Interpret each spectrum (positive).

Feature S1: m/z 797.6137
109.1021 5 C8H13+
146.9803 9
164.0070 5
184.0729 100
184.1269 5
185.0780 9
292.2146 4
307.2945 4
367.1487 4
367.2482 4
401.2435 4
506.2314 4
517.2546 4
517.4131 4
523.4474 5
558.4847 5
588.5569 5
591.5427 5
599.5099 7
604.5323 4 C38H70NO4+
614.5179 4
655.5389 4
734.5201 8
735.5327 29
736.5427 14 C43H77O7P+•
737.5356 7
739.4617 5
752.5318 4
758.5193 4
787.4698 4
793.6047 10
794.5966 20
794.6570 4
795.5615 4
795.6214 12
797.6022 12
Ion formula probably C45H86N2O7P+. Elutes at 12.3 min.

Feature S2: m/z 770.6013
109.0764 4
110.0720 4
125.0702 3
146.9819 10
164.0081 17
181.0747 2
184.0725 100
185.0764 8
194.9997 4
207.9949 2
313.1120 2
357.1587 2
443.2425 3
577.5254 2
605.5435 3
607.3805 3
611.5336 4
623.4971 2
627.5308 5
628.5362 5
629.5503 5 C41H73O4+
631.5524 3
707.4856 3
708.4958 7
709.5118 13
710.5131 2
713.4941 4
725.4995 5
726.5132 3
731.5013 4
766.5718 6
767.5579 6
767.6013 3
768.5837 13
768.6561 4
770.6062 9 C44H85NO7P+ precursor
Probably PC O-36:3, C44H84NO7P, as [M+H]+. Confidence 0.74. Elutes at 13.0 min.

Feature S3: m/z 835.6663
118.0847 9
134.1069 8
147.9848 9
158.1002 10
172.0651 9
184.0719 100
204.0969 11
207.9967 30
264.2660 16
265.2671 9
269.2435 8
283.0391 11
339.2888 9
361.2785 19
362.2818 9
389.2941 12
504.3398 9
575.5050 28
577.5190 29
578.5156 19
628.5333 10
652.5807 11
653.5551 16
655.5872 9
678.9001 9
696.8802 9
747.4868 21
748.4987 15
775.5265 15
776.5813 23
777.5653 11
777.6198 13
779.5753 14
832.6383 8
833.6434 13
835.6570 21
Ion formula probably C49H92N2O6P+. Elutes at 8.2 min.

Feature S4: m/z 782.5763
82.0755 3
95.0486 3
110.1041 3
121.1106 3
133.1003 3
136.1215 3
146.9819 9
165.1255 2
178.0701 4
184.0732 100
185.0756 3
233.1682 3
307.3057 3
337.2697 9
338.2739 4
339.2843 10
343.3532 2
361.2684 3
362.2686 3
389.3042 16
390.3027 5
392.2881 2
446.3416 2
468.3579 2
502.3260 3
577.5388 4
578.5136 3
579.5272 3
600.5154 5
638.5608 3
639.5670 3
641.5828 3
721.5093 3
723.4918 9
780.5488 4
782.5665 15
A weak lead: SM 38:6;O3, C43H77N2O7P, [M+NH4]+. Confidence 0.56. Elutes at 11.2 min.

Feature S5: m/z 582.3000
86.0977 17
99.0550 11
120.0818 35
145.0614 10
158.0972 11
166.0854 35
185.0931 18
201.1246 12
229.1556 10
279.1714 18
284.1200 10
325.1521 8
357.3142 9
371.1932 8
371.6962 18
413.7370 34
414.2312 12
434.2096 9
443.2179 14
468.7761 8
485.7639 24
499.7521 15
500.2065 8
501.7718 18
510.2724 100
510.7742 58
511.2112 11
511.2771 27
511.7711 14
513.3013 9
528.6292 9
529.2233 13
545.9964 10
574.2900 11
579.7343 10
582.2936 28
Low-mass fragments fit 158.0972 C11H12N+, 120.0818 C8H10N+, 99.0550 C4H7N2O+, 86.0977 C5H12N+. Elutes at 4.0 min.

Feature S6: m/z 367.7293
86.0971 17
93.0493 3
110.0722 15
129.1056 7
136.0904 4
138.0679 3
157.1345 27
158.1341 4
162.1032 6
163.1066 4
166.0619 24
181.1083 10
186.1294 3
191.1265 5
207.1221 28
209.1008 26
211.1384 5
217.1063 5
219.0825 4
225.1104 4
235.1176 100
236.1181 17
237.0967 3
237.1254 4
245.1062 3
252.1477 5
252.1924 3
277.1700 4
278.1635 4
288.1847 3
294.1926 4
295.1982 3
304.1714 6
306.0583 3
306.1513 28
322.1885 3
Low-mass fragments fit 157.1345 C8H17N2O+, 86.0971 C5H12N+. Elutes at 3.7 min.

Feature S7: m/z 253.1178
84.0829 25
86.0994 9
91.0534 5 C7H7+
103.0536 27 C8H7+
110.0724 15
111.0742 7
120.0812 100 C8H10N+
121.0837 16
129.0995 5
Likely H-Phe-Ser-OH, NC(Cc1ccccc1)C(=O)NC(CO)C(=O)O or a close isomer (C12H16N2O4, [M+H]+). Class: Carboxylic acids and derivatives. Confidence 0.72. Elutes at 0.6 min.
Candidates for C12H16N2O4 [M+H]+, with the chance of each: H-Phe-Ser-OH, NC(Cc1ccccc1)C(=O)NC(CO)C(=O)O (72%); other (28%)

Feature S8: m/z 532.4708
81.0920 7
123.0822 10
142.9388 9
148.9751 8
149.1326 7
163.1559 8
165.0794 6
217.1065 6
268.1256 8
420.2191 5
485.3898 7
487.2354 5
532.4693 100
Ion formula probably C32H63NNaO3+. Another ion of the same compound would help confirm this. Elutes at 11.3 min.

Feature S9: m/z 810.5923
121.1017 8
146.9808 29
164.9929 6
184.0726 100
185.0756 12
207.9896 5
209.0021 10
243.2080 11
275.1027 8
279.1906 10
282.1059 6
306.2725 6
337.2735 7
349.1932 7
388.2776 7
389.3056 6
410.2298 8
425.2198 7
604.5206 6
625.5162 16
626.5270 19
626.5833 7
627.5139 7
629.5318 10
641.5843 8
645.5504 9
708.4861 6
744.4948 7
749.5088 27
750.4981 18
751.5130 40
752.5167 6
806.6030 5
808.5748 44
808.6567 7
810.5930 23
Ion formula probably C46H85NO8P+. A better scan would help confirm this. Elutes at 12.6 min.

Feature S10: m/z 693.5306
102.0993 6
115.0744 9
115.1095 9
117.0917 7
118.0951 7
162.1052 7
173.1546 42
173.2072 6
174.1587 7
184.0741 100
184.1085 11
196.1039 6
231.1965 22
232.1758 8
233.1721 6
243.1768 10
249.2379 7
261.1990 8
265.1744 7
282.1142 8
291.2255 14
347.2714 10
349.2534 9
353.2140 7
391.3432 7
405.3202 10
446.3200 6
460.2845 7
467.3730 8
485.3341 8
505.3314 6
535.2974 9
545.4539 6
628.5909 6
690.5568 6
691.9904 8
Low-mass fragments fit 173.1546 C10H21O2+, 117.0917 C6H13O2+. Elutes at 11.0 min.

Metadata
Organism: Homo sapiens
MS platform: maXis
Preparation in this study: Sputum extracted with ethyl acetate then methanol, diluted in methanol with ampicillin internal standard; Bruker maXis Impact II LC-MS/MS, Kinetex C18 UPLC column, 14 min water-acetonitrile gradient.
Clinical group: cystic fibrosis
Material: sputum
Method: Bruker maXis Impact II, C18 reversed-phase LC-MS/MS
Extract: ethyl acetate and methanol
Dataset: Longitudinal CF Sputum Samples
Keywords: Cystic Fibrosis
